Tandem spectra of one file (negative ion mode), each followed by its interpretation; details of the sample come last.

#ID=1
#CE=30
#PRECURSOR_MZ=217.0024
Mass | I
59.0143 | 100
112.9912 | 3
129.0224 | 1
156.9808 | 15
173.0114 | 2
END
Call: Losses from the precursor: C2H4O2 to 156.9808. Fragments with one fitting formula: 59.0143 C2H3O2-. Retention time: 186 s.

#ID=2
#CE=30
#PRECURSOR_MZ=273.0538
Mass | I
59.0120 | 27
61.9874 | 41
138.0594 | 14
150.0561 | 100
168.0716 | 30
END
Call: Candidate ion formulas, none certain: C10H13N2O5S- 0.82. Retention time: 186 s.

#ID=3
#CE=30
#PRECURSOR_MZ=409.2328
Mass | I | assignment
59.0131 | 10 | C2H3O2-
78.9593 | 3 | 
78.9652 | 7 | 
152.9960 | 100 | C3H6O5P-
169.0719 | 7 | 
229.1561 | 24 | 
END
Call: Probably LPA 16:0, C19H39O7P, as [M-H]-. Confidence 0.78. Retention time: 187 s.

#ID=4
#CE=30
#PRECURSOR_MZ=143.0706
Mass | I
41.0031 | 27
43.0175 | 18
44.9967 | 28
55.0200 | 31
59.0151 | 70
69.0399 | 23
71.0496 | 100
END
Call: The ion is C7H11O3-. This scan alone may not settle the call. Retention time: 188 s.

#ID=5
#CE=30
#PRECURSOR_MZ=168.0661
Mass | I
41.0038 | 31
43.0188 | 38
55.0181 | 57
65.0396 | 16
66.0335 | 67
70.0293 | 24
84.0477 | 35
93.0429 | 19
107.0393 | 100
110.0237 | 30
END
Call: Ion C8H10NO3-, likely [M-H]- of C8H11NO3; structure open. Retention time: 188 s.

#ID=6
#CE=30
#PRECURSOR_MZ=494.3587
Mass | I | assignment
168.0423 | 1 | C4H11NO4P-
255.2316 | 2 | C16H31O2-
283.2633 | 2 | C18H35O2-
297.2823 | 1 | 
405.2751 | 4 | C21H42O5P- loss of C4H11NO
423.2876 | 1 | C21H44O6P- loss of C4H9N
480.3069 | 1 | 
492.7879 | 1 | 
494.3607 | 100 | precursor
END
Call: Best ion formula, uncertain: C25H53NO6P-. Possibly formed in the source. Confidence 0.62. Retention time: 188 s.

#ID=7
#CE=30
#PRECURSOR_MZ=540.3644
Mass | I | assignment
59.0142 | 1 | 
377.2440 | 1 | 
466.3295 | 100 | C23H49NO6P- loss of C3H6O2
END
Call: Best ion formula, uncertain: C26H55NO8P-. Class: Glycerophospholipids. Confidence 0.79. Retention time: 188 s.

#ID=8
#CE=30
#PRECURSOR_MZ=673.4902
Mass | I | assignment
140.0118 | 2 | C2H7NO4P-
641.4981 | 2 | 
673.4941 | 100 | precursor
END
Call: Best ion formula, uncertain: C36H70N2O7P-. Confidence 0.64. Retention time: 188 s.

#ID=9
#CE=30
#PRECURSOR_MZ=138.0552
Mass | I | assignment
41.0069 | 5 | 
41.9985 | 42 | CNO- loss of C6H8O
42.0341 | 36 | C2H4N- loss of C5H4O2
45.9938 | 16 | 
65.0452 | 26 | 
66.0365 | 39 | 
79.0200 | 21 | 
81.0203 | 14 | 
108.0221 | 100 | C6H4O2-•
108.0411 | 42 | 
END
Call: Ion C7H8NO2-, likely [M-H]- of C7H9NO2; structure open. Confidence 0.82. Retention time: 189 s.

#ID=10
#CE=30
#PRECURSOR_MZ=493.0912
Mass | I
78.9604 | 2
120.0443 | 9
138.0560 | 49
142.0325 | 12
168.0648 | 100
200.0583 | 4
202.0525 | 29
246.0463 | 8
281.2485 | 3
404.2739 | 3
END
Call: Best ion formula, uncertain: C18H25N2O10S2-. Retention time: 189 s.

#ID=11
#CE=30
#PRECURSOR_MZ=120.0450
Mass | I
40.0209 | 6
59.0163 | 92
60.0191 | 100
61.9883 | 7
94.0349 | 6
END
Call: The ion is C7H6NO-. Another ion of the same compound would help confirm this. Some main peaks are unassigned, so the spectrum may be mixed. Retention time: 189 s.

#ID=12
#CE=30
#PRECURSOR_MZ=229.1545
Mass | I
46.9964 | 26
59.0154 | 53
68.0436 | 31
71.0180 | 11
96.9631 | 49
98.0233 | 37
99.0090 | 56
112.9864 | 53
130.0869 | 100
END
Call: The ion is C11H21N2O3-. This scan alone may not settle the call. Some main peaks are unassigned, so the spectrum may be mixed. Retention time: 189 s.

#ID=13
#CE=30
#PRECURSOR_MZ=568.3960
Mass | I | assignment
59.0145 | 1 | 
494.3612 | 100 | C25H53NO6P- loss of C3H6O2
END
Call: Ion C28H59NO8P-, likely [M+CH3COO]- of C26H56NO6P; structure open. Class: Glycerophospholipids. This scan alone may not settle the call. Confidence 0.76. Retention time: 189 s.

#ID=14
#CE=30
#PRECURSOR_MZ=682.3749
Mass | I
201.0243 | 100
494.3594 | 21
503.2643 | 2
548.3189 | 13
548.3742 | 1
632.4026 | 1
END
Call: Candidate ion formulas, none certain: C35H56NO12- 0.13. Retention time: 189 s.

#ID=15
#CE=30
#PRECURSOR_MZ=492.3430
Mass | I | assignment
140.0108 | 2 | C2H7NO4P-
283.2634 | 9 | C18H35O2-
403.2533 | 1 | 
431.2874 | 4 | 
480.3127 | 2 | 
480.3434 | 1 | 
490.7842 | 1 | 
492.3457 | 100 | precursor
END
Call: Best ion formula, uncertain: C25H51NO6P-. This scan alone may not settle the call. Confidence 0.72. Retention time: 190 s.

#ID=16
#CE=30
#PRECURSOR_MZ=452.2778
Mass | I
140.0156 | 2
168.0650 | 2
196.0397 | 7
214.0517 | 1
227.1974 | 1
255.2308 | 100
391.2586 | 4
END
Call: The ion is C21H43NO7P-. This scan alone may not settle the call. Retention time: 190 s.

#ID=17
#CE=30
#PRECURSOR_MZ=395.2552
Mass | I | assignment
70.0308 | 8 | 
78.9591 | 100 | O3P-
120.0097 | 3 | 
138.0575 | 1 | 
145.0695 | 1 | 
148.0079 | 14 | 
274.9404 | 5 | 
377.2479 | 14 | 
END
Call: Best ion formula, uncertain: C19H40O6P-. This scan alone may not settle the call. Confidence 0.71. Retention time: 191 s.

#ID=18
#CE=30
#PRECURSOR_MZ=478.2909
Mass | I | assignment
196.0361 | 4 | 
214.0493 | 1 | 
281.2475 | 100 | C18H33O2-
478.2934 | 13 | precursor
END
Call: Tentatively the lipid LPE 18:1 (C23H46NO7P, [M-H]-). Confidence 0.56. Retention time: 191 s.

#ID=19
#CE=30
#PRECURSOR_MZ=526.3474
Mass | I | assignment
224.0732 | 2 | 
227.2025 | 17 | C14H27O2-
377.2442 | 1 | 
395.2511 | 1 | 
452.2607 | 1 | 
452.2785 | 11 | C21H43NO7P- loss of C4H10O
452.3113 | 10 | C22H47NO6P- loss of C3H6O2
466.3301 | 100 | C23H49NO6P- loss of C2H4O2
END
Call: Tentatively the lipid LPE O-18:0 (C23H50NO6P, [M+CH3COO]-). Another ion of the same compound would help confirm this. Confidence 0.53. Retention time: 191 s.

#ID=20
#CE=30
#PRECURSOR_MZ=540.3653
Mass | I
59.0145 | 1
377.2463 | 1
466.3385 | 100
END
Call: Best ion formula, uncertain: C26H55NO8P-. Retention time: 192 s.

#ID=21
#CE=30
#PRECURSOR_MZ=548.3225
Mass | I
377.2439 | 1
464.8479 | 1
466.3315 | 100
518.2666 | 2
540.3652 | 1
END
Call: Candidate ion formulas, none certain: C30H46NO8- 0.40. Retention time: 192 s.

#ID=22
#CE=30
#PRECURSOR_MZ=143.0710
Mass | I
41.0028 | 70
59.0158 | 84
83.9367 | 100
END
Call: The ion is C7H11O3-. Some main peaks are unassigned, so the spectrum may be mixed. Retention time: 192 s.

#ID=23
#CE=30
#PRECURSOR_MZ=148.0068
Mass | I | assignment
43.0193 | 22 | C2H3O-
70.0294 | 100 | C3H4NO- loss of CH2O2S
END
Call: Ion C4H6NO3S-, likely [M-H]- of C4H7NO3S; structure open. Confidence 0.87. Retention time: 192 s.
Candidates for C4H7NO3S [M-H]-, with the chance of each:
  2-formamido-3-sulfanylpropanoic acid, O=CNC(CS)C(=O)O (0.13)
  2-amino-2-formyl-3-sulfanylpropanoic acid, NC(C=O)(CS)C(=O)O (0.03)
  something else (0.84)

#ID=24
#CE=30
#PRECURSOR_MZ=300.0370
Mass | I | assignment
59.0134 | 25 | C2H3O2-
96.9578 | 12 | 
129.1036 | 18 | 
138.9703 | 100 | C2H3O5S-
198.9913 | 68 | C4H7O7S-
199.0030 | 11 | 
END
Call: [M-H]- of C8H15NO9S; best candidate, uncertain: N-Acetylglucosamine 6-sulfate, CC(=O)NC1C(O)OC(COS(=O)(=O)O)C(O)C1O. Class: Organooxygen compounds. Confidence 0.56. Retention time: 192 s.
Candidates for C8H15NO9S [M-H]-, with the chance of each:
  N-Acetylglucosamine 6-sulfate, CC(=O)NC1C(O)OC(COS(=O)(=O)O)C(O)C1O (0.56)
  N-Acetylgalactosamine 6-sulfate, CC(=O)NC(C=O)C(O)C(O)C(O)COS(=O)(=O)O (0.03)
  something else (0.41)

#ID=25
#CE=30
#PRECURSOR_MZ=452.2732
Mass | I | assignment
140.0115 | 2 | 
196.0350 | 5 | 
227.2014 | 1 | 
255.2318 | 100 | C16H31O2-
391.2563 | 3 | 
391.2699 | 4 | 
452.2799 | 5 | precursor
END
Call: Probably LPE 16:0, C21H44NO7P, as [M-H]-. Confidence 0.77. Retention time: 193 s.

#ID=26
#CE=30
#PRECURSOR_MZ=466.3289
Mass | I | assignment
78.9593 | 1 | O3P-
140.0117 | 2 | C2H7NO4P-
405.2762 | 5 | C21H42O5P- loss of C2H7NO
466.3304 | 100 | precursor
END
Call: Tentatively the lipid LPE O-18:0 (C23H50NO6P, [M-H]-). Confidence 0.67. Retention time: 193 s.

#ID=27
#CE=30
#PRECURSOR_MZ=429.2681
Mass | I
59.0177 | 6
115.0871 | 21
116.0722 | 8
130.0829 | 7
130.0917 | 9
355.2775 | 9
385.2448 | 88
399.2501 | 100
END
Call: Fragments with one fitting formula: 116.0722 C5H10NO2-, 115.0871 C5H11N2O-. Retention time: 194 s.

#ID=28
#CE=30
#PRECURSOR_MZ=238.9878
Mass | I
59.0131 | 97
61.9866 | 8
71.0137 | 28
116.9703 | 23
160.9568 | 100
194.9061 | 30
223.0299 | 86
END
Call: Fragments with one fitting formula: 71.0137 C3H3O2-, 59.0131 C2H3O2-. Retention time: 195 s.

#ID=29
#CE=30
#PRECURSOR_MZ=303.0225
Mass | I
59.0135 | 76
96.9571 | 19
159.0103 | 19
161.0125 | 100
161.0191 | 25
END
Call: Candidate ion formulas, none certain: C8H16ClN2O4S2- 0.11. Fragments with one fitting formula: 59.0135 C2H3O2-. Retention time: 195 s.

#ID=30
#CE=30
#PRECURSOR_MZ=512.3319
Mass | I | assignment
436.8944 | 1 | 
438.2962 | 100 | C21H45NO6P- loss of C3H6O2
438.3777 | 1 | 
END
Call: Best ion formula, uncertain: C24H51NO8P-. Another ion of the same compound would help confirm this. Confidence 0.77. Retention time: 196 s.

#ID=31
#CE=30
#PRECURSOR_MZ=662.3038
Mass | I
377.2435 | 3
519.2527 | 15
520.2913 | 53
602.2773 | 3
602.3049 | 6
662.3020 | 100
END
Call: Candidate ion formulas, none certain: C30H48NO15- 0.20. Retention time: 196 s.

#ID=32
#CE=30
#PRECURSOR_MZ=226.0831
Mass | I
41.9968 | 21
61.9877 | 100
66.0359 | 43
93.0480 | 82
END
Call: The ion is C9H12N3O4-. This scan alone may not settle the call. Retention time: 197 s.

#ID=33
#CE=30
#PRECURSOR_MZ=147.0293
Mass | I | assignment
43.0220 | 2 | 
44.9989 | 100 | CHO2-
45.9988 | 2 | 
61.9890 | 80 | 
END
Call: Best ion formula, uncertain: C5H7O5-. Confidence 0.62. Retention time: 197 s.

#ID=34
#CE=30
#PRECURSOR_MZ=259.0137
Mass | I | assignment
44.9961 | 21 | 
59.0129 | 36 | C2H3O2-
96.9589 | 84 | HO4S-
114.9731 | 17 | 
138.9686 | 18 | 
141.0033 | 9 | C2H5O7-
158.9630 | 49 | 
198.9960 | 22 | 
259.0131 | 100 | precursor
END
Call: The ion is C6H11O9S-. This scan alone may not settle the call. Confidence 0.93. Retention time: 197 s.

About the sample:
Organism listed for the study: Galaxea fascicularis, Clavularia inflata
MS platform: ABI Sciex 6600 TripleTOF
Treatment: heat stress (33 °C)
Method: HILIC, negative mode
Material: whole coral holobiont
Time: 72 h
Sample: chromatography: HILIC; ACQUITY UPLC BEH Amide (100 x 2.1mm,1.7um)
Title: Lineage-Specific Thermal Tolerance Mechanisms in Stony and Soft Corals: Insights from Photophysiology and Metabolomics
